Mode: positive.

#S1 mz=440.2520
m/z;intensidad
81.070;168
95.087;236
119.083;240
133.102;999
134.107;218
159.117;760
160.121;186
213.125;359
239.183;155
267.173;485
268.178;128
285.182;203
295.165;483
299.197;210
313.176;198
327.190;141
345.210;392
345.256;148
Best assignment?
Ion formula probably C25H34N3O4+. This spectrum alone may not be enough to confirm it. Estimated probability 0.65. Eluted at 741 s.
Peak assignments: 313.176: C20H25O3+ (loss of C5H9N3O); 299.197: C15H27N2O4+ (loss of C10H7N); 295.165: C15H23N2O4+ (loss of C10H11N); 159.117: C12H15+; 133.102: C10H13+; 95.087: C7H11+; 81.070: C6H9+

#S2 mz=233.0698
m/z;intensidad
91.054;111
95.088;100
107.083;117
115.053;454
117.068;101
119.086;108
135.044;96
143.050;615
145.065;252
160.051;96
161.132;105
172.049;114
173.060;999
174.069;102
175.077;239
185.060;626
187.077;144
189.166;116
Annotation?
Probably not a sample metabolite as such: calcium adduct ion, CaC8H17O5+. Estimated probability 0.51. Eluted at 698 s.

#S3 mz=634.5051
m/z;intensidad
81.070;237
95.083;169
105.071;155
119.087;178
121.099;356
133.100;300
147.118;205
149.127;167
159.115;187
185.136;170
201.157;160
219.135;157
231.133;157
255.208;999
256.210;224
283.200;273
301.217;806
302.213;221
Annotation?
Ion formula probably C38H68NO6+. Estimated probability 0.80. Eluted at 1571 s.
Peak assignments: 302.213: C19H28NO2+; 301.217: C20H29O2+; 255.208: C19H27+; 219.135: C14H19O2+; 159.115: C12H15+; 147.118: C11H15+; 133.100: C10H13+; 119.087: C9H11+; 105.071: C8H9+; 81.070: C6H9+

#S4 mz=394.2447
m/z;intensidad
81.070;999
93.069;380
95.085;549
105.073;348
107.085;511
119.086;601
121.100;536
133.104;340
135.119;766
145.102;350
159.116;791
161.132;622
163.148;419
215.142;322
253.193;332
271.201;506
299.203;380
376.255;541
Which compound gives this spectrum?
Ion formula probably C18H36NO8+. This spectrum alone may not be enough to confirm it. Estimated probability 0.55. Eluted at 902 s.
Peak assignments: 215.142: C15H19O+ (loss of C3H17NO7); 163.148: C12H19+; 161.132: C12H17+; 159.116: C12H15+; 145.102: C11H13+; 121.100: C9H13+; 119.086: C9H11+; 107.085: C8H11+; 95.085: C7H11+; 93.069: C7H9+; 81.070: C6H9+

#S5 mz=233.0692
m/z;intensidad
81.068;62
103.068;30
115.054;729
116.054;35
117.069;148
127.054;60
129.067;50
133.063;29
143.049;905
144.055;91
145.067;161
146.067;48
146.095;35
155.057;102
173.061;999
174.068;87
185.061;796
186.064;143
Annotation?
Probably not a sample metabolite as such: calcium adduct ion, CaC8H17O5+. Estimated probability 0.51. Eluted at 844 s.

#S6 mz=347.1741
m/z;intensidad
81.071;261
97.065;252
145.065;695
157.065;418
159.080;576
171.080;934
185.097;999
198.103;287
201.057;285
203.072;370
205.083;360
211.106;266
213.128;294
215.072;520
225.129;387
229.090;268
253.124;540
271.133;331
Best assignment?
Probably not a sample metabolite as such: calcium adduct ion, CaC16H27N4O2+. Estimated probability 0.51. Eluted at 583 s.

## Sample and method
Species: Eremophila acrida
Acquired on: micrOTOF-Q II
Preparation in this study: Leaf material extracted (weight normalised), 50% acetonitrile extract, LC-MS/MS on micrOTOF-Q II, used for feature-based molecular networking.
Sample metadata: material: leaf extract; phylogenetic clade: h12; setting: eremean
Project: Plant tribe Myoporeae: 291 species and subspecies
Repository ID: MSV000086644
